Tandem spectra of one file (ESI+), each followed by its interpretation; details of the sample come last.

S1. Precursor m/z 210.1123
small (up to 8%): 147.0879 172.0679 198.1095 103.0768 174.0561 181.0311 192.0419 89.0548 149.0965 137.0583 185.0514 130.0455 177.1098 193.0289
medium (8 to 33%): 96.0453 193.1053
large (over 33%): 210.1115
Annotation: The ion is C11H16NO3+. This scan alone may not settle the call. Retention 2.1 min.

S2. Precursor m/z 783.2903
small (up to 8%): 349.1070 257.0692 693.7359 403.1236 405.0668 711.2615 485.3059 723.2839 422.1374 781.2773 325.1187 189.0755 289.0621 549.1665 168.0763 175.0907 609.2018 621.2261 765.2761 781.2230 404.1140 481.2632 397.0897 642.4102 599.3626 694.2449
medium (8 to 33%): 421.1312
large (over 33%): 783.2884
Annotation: Precursor loses H2O to 765.2761. Small ions: 168.0763 C7H10N3O2+. Retention 2.2 min.

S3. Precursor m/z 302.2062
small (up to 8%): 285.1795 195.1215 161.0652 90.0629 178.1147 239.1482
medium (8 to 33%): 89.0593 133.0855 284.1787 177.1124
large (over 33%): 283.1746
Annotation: Reads as magnesium adduct ion (MgC16H31O2Na+). Retention 2.2 min.

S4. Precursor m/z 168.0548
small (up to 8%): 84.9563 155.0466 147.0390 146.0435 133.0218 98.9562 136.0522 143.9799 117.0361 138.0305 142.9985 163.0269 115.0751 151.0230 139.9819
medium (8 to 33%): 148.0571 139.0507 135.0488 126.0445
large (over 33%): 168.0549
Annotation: Precursor loses C2H2O to 126.0445. Retention 2.2 min.

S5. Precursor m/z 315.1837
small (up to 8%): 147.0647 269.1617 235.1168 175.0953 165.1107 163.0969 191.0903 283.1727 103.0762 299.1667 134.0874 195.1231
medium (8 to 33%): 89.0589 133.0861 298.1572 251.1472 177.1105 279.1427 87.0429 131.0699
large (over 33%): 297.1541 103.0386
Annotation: Reads as magnesium adduct ion (MgC15H31O3S+). Retention 2.2 min.

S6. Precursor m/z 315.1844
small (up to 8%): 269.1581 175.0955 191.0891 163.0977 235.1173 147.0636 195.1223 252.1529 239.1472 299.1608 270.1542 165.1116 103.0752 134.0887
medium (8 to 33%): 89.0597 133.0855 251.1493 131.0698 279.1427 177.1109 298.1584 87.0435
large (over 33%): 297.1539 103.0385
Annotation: Reads as magnesium adduct ion (MgC15H31O3S+). Retention 2.3 min.

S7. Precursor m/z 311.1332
small (up to 8%): 267.1266 175.0982 253.1892 311.1298 [C12H23O9+ precursor] 309.1360 137.0607 235.1136 83.0502 148.0769 131.0711 229.0957 245.1330 281.9100 85.0756 87.0433 [C4H7O2+] 250.1226
medium (8 to 33%): 89.0604 [C4H9O2+] 103.0765 147.0626 119.0696 [C5H11O3+] 265.1375 163.0958 [C7H15O4+] 279.1420 209.1025 133.0894 191.0880
large (over 33%): 103.0386 [C4H7O3+] 297.1559
Annotation: Best ion formula, uncertain: C12H23O9+. Retention 2.3 min.
Possible structures for C12H22O9 [M+H]+ (probability): COC(=O)OCCOCCOCCOCCOC(=O)OC: 5% | COCCOC(=O)OCCOCCOC(=O)OCCOC: 5% | other: 90%

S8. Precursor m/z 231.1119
small (up to 8%): 137.0580 125.0916 172.0897 187.1132 169.0907 142.0633 154.0737 170.0976 170.0790 213.9060 215.0927 229.0732 132.0822 208.8582 129.0980 158.0551 174.0707
medium (8 to 33%): 214.0841 168.0820 188.0709 [C11H10NO2+ (loss of C2H5N)] 146.0593 [C9H8NO+ (loss of C4H7NO)] 157.0890 [C11H11N+•] 143.0707 185.1082 209.0857 144.0803 [C10H10N+ (loss of C3H5NO2)]
large (over 33%): 158.0968 [C11H12N+ (loss of C2H3NO2)] 231.1112 [C13H15N2O2+ precursor]
Annotation: [M+H]+ of C13H14N2O2; best candidate, uncertain: Tetrahydroharman-3-carboxylic acid, CC1NC(C(=O)O)Cc2c1[nH]c1ccccc21. Likely class: Harmala alkaloids. This scan alone may not settle the call. Retention 2.3 min.
Possible structures for C13H14N2O2 [M+H]+ (probability): Tetrahydroharman-3-carboxylic acid, CC1NC(C(=O)O)Cc2c1[nH]c1ccccc21: 70% | other: 30%

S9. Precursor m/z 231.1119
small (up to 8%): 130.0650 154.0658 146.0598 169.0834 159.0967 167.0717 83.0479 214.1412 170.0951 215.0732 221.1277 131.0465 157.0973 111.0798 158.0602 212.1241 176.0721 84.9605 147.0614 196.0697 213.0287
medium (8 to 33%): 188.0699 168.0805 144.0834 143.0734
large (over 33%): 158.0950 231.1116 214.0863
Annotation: The ion is C13H15N2O2+. This scan alone may not settle the call. Retention 2.3 min.

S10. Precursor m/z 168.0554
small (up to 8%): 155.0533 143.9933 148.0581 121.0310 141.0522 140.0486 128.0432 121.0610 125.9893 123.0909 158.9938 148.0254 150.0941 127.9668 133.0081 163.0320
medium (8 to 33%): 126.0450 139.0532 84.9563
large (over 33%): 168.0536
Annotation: Precursor loses C2H2O to 126.0450. Retention 2.3 min.

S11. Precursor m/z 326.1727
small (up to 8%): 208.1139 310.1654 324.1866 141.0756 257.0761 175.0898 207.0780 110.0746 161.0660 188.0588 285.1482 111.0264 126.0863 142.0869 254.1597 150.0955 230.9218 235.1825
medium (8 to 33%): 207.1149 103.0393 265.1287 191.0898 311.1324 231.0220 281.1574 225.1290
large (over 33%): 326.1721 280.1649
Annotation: Best ion formula, uncertain: C18H25NNaO3+. Retention 2.3 min.

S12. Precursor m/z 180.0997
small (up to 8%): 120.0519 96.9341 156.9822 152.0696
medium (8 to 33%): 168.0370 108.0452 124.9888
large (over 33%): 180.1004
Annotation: Best ion formula, uncertain: C8H15NNaO2+. This scan alone may not settle the call. Retention 2.3 min.

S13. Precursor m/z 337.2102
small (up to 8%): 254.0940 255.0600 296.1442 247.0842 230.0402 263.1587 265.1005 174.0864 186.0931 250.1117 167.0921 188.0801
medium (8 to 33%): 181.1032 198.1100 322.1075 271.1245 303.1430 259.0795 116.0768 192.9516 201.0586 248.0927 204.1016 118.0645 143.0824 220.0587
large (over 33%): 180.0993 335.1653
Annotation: Best ion formula, uncertain: C16H30N2NaO4+. This scan alone may not settle the call. Much of the strong signal is not assigned to this ion. Retention 2.4 min.

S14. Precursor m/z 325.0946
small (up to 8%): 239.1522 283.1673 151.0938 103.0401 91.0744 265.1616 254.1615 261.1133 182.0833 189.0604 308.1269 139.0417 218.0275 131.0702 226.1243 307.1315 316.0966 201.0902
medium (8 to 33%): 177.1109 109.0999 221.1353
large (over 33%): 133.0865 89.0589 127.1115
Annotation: Small ions: 127.1115 C8H15O+, 89.0589 C4H9O2+. Retention 2.4 min.

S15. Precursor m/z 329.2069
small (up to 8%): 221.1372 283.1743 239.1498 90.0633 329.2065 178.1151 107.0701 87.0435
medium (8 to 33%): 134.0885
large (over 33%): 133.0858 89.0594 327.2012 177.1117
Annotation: Small ions: 133.0858 C6H13O3+, 89.0594 C4H9O2+. Retention 2.4 min.

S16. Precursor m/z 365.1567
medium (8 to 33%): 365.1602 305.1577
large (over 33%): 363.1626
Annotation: Best ion formula, uncertain: C14H30KO8+. This ion alone may not settle the call. Much of the strong signal is not assigned to this ion. Retention 2.4 min.

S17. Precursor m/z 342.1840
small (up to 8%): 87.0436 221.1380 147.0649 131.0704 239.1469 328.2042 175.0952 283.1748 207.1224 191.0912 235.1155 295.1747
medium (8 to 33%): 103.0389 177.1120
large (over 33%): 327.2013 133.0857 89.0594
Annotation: Reads as magnesium adduct ion (MgC18H28N3S+). Retention 2.4 min.

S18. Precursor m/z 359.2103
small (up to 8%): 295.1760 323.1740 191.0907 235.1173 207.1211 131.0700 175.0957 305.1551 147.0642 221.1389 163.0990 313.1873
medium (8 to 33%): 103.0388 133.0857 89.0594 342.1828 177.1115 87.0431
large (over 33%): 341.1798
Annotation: Reads as magnesium adduct ion (MgC17H35O4S+). Retention 2.5 min.

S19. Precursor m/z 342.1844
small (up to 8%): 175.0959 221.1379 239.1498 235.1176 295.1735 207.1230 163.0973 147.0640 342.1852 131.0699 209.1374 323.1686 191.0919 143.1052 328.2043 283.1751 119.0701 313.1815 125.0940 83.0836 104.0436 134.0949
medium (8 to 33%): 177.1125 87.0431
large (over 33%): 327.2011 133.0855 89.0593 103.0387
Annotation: Reads as magnesium adduct ion (MgC18H28N3S+). Retention 2.5 min.

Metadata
Organism or sample type: Homo sapiens
MS platform: maXis
Study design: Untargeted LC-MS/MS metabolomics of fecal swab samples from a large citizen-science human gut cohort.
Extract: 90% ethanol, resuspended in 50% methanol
Material: feces
Clinical group: unhealthy (not otherwise specified)
Title: AmericanGut3K dataset
Tags: Fecal
MassIVE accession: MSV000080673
